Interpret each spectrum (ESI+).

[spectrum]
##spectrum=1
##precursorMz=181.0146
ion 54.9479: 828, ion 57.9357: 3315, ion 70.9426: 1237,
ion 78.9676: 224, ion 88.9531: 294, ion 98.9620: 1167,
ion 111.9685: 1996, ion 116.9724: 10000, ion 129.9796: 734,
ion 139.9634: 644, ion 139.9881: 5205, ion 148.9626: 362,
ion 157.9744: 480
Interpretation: Reads as inorganic or metal-containing ion. It comes off at 840 s.

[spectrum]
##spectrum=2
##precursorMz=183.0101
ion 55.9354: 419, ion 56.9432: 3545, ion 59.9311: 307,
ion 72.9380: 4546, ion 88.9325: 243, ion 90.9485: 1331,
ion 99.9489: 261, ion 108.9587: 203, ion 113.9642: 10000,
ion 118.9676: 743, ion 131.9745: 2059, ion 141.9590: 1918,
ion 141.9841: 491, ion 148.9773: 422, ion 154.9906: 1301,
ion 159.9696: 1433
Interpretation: Reads as inorganic or metal-containing ion. It comes off at 843 s.

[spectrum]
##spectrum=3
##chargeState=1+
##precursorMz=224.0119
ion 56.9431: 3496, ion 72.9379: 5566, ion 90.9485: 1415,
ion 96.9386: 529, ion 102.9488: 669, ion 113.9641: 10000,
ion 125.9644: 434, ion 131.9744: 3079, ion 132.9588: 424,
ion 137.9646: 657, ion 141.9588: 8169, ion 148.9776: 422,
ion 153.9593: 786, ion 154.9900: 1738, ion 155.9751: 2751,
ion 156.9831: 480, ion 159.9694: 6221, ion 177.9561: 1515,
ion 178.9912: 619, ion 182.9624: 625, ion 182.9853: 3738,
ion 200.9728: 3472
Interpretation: Reads as inorganic or metal-containing ion. It comes off at 846 s.

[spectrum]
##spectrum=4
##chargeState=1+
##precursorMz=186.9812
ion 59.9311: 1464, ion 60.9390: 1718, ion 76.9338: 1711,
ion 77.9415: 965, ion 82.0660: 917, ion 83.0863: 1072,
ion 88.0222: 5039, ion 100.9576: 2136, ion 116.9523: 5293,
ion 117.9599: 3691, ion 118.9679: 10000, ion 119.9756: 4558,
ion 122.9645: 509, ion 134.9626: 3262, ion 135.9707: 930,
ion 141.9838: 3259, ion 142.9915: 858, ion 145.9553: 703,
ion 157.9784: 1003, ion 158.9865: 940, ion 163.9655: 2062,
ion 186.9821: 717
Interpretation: Reads as inorganic or metal-containing ion. It comes off at 844 s.

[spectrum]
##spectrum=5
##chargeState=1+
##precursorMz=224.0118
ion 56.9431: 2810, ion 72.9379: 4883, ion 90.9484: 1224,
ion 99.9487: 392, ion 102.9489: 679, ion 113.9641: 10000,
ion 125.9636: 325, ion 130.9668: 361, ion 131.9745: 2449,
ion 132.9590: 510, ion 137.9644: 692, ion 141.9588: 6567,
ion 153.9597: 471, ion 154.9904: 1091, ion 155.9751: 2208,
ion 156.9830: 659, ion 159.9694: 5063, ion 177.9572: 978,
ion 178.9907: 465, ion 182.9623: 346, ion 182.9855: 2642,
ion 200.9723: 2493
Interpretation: Reads as inorganic or metal-containing ion. It comes off at 840 s.

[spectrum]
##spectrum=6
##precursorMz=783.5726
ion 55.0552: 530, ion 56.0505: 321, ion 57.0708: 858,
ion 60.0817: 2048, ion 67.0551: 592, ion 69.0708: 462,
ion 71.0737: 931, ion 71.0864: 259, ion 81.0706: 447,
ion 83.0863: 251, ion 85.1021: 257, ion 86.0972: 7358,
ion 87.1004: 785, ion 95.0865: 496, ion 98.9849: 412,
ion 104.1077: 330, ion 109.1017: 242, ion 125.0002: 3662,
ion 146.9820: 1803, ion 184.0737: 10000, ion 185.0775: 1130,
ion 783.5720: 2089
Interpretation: Best ion formula, uncertain: C42H82NNaO8P+. The selected precursor is its M+1 isotope peak. It comes off at 843 s.

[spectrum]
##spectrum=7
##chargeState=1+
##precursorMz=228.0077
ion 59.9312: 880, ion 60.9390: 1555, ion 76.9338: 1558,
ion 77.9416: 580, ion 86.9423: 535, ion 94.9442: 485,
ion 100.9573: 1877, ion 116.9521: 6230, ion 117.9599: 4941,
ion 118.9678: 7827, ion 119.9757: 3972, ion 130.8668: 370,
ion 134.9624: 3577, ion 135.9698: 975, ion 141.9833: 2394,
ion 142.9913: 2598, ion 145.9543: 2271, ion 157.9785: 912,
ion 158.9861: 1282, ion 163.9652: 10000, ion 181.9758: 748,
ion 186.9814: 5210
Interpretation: Reads as inorganic or metal-containing ion. It comes off at 841 s.

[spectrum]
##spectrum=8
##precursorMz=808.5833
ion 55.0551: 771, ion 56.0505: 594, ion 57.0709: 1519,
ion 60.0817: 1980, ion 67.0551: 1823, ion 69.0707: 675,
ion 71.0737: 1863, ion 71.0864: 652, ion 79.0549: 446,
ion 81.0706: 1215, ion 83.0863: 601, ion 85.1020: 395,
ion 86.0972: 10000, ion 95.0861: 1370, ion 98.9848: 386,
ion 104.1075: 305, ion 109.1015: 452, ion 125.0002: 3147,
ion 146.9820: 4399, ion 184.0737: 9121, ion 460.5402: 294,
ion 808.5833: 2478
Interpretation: Best ion formula, uncertain: C44H84NNaO8P+. Class: Glycerophospholipids. It comes off at 842 s.
Assigned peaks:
55.0551: C4H7+
56.0505: C3H6N+
57.0709: C4H9+
60.0817: C3H10N+
67.0551: C5H7+
69.0707: C5H9+
71.0864: C5H11+
79.0549: C6H7+
81.0706: C6H9+
83.0863: C6H11+
86.0972: C5H12N+
95.0861: C7H11+
109.1015: C8H13+
146.9820: C2H5NaO4P+
808.5833: precursor

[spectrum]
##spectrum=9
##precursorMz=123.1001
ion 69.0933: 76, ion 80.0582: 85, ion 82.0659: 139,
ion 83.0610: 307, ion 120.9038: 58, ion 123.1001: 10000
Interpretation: Unassigned. It comes off at 842 s.

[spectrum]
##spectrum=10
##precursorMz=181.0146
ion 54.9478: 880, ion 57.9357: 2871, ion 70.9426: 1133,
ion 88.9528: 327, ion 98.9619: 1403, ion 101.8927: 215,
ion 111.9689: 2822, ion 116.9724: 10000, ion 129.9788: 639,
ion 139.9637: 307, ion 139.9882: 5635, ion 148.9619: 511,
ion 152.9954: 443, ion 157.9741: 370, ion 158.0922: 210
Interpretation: Reads as inorganic or metal-containing ion. It comes off at 847 s.

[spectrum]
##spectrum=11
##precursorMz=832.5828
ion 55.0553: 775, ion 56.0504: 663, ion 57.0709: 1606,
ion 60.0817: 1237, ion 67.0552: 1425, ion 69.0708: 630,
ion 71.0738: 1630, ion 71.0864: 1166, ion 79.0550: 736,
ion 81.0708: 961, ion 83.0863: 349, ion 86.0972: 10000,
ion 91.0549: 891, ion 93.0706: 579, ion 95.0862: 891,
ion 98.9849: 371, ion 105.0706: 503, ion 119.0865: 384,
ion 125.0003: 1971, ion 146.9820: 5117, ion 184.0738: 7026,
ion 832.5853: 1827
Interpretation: Best ion formula, uncertain: C46H84NNaO8P+. Class: Glycerophospholipids. It comes off at 844 s.
Assigned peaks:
55.0553: C4H7+
56.0504: C3H6N+
57.0709: C4H9+
60.0817: C3H10N+
67.0552: C5H7+
69.0708: C5H9+
71.0864: C5H11+
79.0550: C6H7+
81.0708: C6H9+
86.0972: C5H12N+
91.0549: C7H7+
93.0706: C7H9+
95.0862: C7H11+
105.0706: C8H9+
146.9820: C2H5NaO4P+
832.5853: precursor

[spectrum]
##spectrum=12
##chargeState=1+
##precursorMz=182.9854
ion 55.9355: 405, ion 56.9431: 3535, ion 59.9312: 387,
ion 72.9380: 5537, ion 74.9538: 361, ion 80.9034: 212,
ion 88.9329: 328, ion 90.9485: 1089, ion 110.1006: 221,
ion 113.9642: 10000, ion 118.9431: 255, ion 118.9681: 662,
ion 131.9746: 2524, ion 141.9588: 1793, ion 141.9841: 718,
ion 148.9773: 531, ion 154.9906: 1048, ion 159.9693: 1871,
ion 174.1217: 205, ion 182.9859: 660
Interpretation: Reads as inorganic or metal-containing ion. It comes off at 842 s.

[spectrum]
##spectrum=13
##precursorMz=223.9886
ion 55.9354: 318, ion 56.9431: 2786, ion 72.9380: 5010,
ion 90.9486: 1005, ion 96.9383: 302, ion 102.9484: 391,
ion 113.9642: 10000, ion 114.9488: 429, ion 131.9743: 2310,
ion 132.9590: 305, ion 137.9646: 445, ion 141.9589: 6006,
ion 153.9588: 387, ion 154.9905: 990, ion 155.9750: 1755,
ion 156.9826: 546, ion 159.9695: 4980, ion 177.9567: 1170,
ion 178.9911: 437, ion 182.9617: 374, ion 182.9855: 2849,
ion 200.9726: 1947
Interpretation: Reads as inorganic or metal-containing ion. It comes off at 843 s.

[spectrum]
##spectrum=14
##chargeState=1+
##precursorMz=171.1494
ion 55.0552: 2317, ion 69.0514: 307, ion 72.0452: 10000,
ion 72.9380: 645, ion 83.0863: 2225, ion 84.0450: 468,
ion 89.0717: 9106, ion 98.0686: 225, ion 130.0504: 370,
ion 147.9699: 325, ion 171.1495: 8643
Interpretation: C9H19N2O+; most likely C9H18N2O as [M+H]+. No structure assigned. It comes off at 843 s.
Assigned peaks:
55.0552: C4H7+ (C5H12N2O lost)
72.0452: C3H6NO+ (C6H13N lost)
83.0863: C6H11+ (C3H8N2O lost)
84.0450: C4H6NO+ (C5H13N lost)
89.0717: C3H9N2O+ (C6H10 lost)
171.1495: precursor
Chance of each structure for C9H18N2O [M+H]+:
3-Cyclohexyl-1,1-dimethylurea, CN(C)C(=O)NC1CCCCC1 (28%)
something else (72%)

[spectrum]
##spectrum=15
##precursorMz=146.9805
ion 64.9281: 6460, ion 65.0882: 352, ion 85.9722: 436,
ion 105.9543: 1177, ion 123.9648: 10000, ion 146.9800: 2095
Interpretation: Reads as inorganic or metal-containing ion. It comes off at 846 s.

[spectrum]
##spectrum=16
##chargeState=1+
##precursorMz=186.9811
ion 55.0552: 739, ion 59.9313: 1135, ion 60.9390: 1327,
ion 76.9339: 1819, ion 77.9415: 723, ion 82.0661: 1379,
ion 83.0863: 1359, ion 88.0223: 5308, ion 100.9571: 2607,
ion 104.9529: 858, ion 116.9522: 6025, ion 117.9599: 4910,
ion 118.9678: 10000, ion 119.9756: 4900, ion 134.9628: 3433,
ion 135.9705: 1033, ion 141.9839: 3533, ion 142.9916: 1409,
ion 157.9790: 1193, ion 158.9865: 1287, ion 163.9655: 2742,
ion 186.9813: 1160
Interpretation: Reads as inorganic or metal-containing ion. It comes off at 838 s.

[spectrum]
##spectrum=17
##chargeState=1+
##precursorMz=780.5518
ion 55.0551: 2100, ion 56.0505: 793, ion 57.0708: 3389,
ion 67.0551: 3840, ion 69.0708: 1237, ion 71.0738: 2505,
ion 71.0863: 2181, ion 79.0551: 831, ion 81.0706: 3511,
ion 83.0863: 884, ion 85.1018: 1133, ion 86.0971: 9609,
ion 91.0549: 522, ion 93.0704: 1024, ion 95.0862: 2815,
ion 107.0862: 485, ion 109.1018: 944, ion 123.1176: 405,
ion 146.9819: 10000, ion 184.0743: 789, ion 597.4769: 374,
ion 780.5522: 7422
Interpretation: Low-mass fragments fit 109.1018 C8H13+, 95.0862 C7H11+, 93.0704 C7H9+, 91.0549 C7H7+, 86.0971 C5H12N+, 85.1018 C6H13+, 83.0863 C6H11+, 81.0706 C6H9+, 79.0551 C6H7+, 71.0863 C5H11+, 69.0708 C5H9+, 67.0551 C5H7+, 57.0708 C4H9+, 56.0505 C3H6N+, 55.0551 C4H7+. It comes off at 846 s.

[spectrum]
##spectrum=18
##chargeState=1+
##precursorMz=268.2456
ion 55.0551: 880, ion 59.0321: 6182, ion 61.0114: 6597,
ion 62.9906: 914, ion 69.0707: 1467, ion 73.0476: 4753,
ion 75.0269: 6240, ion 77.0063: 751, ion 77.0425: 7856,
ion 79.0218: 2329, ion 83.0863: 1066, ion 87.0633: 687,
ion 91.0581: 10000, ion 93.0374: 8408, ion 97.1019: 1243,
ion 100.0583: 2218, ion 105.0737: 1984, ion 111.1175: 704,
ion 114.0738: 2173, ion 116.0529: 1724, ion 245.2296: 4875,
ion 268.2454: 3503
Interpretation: Low-mass fragments fit 55.0551 C4H7+. It comes off at 840 s.

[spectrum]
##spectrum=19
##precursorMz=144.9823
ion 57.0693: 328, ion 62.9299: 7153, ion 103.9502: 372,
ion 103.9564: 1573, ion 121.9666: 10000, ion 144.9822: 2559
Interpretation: Reads as inorganic or metal-containing ion. It comes off at 845 s.

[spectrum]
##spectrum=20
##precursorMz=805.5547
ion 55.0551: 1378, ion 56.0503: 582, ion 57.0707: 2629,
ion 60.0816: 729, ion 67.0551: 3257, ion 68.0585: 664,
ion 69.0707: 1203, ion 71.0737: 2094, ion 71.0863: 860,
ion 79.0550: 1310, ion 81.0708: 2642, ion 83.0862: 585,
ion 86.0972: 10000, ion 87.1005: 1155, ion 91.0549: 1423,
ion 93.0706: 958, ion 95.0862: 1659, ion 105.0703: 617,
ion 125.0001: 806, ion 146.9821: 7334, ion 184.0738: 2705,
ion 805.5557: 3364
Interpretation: Low-mass fragments fit 105.0703 C8H9+, 95.0862 C7H11+, 93.0706 C7H9+, 91.0549 C7H7+, 86.0972 C5H12N+, 83.0862 C6H11+, 81.0708 C6H9+, 79.0550 C6H7+, 71.0863 C5H11+, 69.0707 C5H9+, 67.0551 C5H7+, 60.0816 C3H10N+, 57.0707 C4H9+, 56.0503 C3H6N+, 55.0551 C4H7+. It comes off at 846 s.

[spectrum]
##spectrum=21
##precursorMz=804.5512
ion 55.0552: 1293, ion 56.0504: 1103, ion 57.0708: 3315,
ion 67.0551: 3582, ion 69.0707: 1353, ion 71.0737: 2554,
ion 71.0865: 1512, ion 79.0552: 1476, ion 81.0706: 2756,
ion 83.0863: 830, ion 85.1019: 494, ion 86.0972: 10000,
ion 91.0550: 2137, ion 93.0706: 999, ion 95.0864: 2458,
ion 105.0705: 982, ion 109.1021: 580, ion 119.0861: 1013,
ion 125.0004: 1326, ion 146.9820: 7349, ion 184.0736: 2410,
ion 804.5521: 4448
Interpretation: C44H80NNaO8P+; most likely C44H80NO8P as [M+Na]+. No structure assigned. Class: Glycerophospholipids. It comes off at 846 s.
Assigned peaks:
55.0552: C4H7+
56.0504: C3H6N+
57.0708: C4H9+
67.0551: C5H7+
69.0707: C5H9+
71.0865: C5H11+
79.0552: C6H7+
81.0706: C6H9+
83.0863: C6H11+
85.1019: C6H13+
86.0972: C5H12N+
91.0550: C7H7+
93.0706: C7H9+
95.0864: C7H11+
105.0705: C8H9+
109.1021: C8H13+
119.0861: C9H11+
146.9820: C2H5NaO4P+
184.0736: C9H12O4+•
804.5521: precursor

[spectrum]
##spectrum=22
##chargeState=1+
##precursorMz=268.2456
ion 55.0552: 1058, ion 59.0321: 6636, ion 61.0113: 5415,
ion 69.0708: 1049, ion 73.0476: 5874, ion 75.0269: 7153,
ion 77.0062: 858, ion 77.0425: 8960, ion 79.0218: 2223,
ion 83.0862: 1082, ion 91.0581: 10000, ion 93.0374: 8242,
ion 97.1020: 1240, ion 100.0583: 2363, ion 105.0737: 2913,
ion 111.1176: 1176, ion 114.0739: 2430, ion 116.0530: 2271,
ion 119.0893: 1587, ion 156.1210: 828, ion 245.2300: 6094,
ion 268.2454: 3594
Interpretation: Low-mass fragments fit 55.0552 C4H7+. It comes off at 847 s.

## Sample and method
Source: Mus musculus domesticus
Acquired on: Q Exactive
Material: serum
Title: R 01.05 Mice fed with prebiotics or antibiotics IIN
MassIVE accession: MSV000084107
